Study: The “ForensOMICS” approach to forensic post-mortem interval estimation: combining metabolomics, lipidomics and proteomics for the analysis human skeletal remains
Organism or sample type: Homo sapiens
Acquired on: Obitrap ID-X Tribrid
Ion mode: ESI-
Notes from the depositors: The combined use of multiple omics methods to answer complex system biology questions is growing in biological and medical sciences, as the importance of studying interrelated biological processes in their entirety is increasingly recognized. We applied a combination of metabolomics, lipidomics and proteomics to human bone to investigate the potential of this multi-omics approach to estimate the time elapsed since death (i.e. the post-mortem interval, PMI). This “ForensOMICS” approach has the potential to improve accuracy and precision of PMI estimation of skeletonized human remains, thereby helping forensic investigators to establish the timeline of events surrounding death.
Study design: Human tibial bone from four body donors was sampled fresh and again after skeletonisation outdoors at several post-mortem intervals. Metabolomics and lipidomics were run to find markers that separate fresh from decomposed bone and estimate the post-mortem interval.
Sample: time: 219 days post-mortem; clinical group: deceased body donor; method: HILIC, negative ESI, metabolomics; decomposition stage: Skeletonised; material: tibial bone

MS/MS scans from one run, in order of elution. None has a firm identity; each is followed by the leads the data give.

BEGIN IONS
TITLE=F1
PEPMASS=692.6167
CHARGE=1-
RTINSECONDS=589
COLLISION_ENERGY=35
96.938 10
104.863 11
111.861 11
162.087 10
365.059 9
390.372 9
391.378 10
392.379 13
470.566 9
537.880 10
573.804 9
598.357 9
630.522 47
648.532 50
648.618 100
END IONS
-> Best ion formula, uncertain: C43H82NO5-. Some main peaks are unassigned, so the spectrum may be mixed.

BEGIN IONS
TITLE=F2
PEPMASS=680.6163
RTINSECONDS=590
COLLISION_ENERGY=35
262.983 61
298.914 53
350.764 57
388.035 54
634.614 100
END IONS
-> Best ion formula, uncertain: C42H82NO5-. Some main peaks are unassigned, so the spectrum may be mixed.

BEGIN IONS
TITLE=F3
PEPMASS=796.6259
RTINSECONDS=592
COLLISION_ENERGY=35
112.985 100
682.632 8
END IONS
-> Best ion formula, uncertain: C44H87NNaO9-. Another ion of the same compound would help confirm this. Estimated probability 0.69.
Fragment ions: 682.632 C42H84NO5-; 112.985 C2H2NaO4-

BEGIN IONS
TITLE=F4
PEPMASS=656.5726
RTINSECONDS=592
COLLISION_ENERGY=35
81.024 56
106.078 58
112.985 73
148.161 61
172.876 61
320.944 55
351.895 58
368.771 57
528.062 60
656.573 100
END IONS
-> Best ion formula, uncertain: C40H79ClNO3-. Another ion of the same compound would help confirm this. Some main peaks are unassigned, so the spectrum may be mixed.

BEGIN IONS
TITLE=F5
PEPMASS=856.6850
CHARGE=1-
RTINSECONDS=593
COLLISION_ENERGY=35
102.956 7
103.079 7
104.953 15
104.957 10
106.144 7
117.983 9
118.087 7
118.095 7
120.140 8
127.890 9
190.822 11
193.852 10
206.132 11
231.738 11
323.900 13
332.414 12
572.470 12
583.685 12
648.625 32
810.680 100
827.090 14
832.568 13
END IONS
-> Best ion formula, uncertain: C49H94NO10-. Estimated probability 0.77.
Fragment ions: 810.680 C48H92NO8- (loss of CH2O2); 648.625 C42H82NO3-; 118.087 C5H12NO2-

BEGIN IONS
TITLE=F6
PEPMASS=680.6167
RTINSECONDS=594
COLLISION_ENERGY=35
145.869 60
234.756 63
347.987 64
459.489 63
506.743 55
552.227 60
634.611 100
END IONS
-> Best ion formula, uncertain: C42H82NO5-. Some main peaks are unassigned, so the spectrum may be mixed.

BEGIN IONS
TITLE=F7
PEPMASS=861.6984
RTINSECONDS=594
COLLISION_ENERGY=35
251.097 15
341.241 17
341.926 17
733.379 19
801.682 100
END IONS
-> Probably SM 42:0;O2, C47H97N2O6P, as [M+HCOO]-. A better scan would help confirm this. Estimated probability 0.80.
Fragment ions: 801.682 C46H94N2O6P- (loss of C2H4O2)

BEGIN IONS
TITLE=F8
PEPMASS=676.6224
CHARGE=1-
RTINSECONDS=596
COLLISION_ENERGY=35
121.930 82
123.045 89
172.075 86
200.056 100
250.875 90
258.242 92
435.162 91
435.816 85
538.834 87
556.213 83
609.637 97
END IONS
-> Best ion formula, uncertain: C43H82NO4-. A better scan would help confirm this. Some main peaks are unassigned, so the spectrum may be mixed.
